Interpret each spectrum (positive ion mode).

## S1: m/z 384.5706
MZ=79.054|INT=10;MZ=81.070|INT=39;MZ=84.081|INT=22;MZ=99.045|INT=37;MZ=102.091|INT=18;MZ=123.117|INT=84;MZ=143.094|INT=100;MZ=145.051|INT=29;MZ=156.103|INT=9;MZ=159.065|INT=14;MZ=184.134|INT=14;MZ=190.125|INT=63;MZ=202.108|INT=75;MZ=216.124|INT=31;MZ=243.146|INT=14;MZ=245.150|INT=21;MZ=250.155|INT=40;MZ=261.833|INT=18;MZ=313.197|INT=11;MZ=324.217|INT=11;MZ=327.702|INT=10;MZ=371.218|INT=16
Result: Fragments with one fitting formula: 156.103 C8H14NO2+, 123.117 C9H15+, 99.045 C5H7O2+, 84.081 C5H10N+, 81.070 C6H9+, 79.054 C6H7+. RT = 11.0 min

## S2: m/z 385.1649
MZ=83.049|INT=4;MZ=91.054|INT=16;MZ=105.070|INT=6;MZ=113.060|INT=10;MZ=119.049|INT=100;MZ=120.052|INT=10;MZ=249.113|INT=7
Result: Ion C22H25O6+, likely [M+H]+ of C22H24O6; structure open. Class: Benzene and substituted derivatives. RT = 12.5 min.
Assigned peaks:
  91.054 C7H7+
  105.070 C8H9+
  113.060 C6H9O2+
  119.049 C8H7O+
  249.113 C14H17O4+
Chance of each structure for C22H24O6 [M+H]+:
  COC1CC(OC(=O)c2ccc(C)cc2)C(COC(=O)c2ccc(C)cc2)O1 0.18
  COC1CC(OC(=O)c2ccc(C)cc2)C(OC(=O)c2ccc(C)cc2)CO1 0.04
  none of these 0.78

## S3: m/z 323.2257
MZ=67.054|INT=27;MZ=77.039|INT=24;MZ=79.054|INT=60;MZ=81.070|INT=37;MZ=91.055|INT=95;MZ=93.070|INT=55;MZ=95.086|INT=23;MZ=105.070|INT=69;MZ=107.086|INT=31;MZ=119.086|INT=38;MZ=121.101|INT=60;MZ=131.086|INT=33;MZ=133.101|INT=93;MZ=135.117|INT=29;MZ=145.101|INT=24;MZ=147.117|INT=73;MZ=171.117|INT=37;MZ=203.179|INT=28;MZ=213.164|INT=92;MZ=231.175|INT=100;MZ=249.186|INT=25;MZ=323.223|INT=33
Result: Fragments with one fitting formula: 147.117 C11H15+, 145.101 C11H13+, 135.117 C10H15+, 133.101 C10H13+, 131.086 C10H11+, 121.101 C9H13+, 119.086 C9H11+, 107.086 C8H11+, 105.070 C8H9+, 95.086 C7H11+, 93.070 C7H9+, 91.055 C7H7+, 81.070 C6H9+, 79.054 C6H7+, 77.039 C6H5+, 67.054 C5H7+. RT = 13.5 min

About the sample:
Organism or sample type: Pseudo-nitzschia multistriata
Instrument: Bruker Daltonics maXis series
Preparation in this study: Cells filtered, lyophilized, sequentially extracted with dichloromethane, dichloromethane:methanol 1:1 and methanol; C18 UPLC, water/acetonitrile with formic acid, positive ESI, Bruker maXis QToF data-dependent MS/MS.
Medium: artificial sea water
Material: cell pellet endo-metabolites
Data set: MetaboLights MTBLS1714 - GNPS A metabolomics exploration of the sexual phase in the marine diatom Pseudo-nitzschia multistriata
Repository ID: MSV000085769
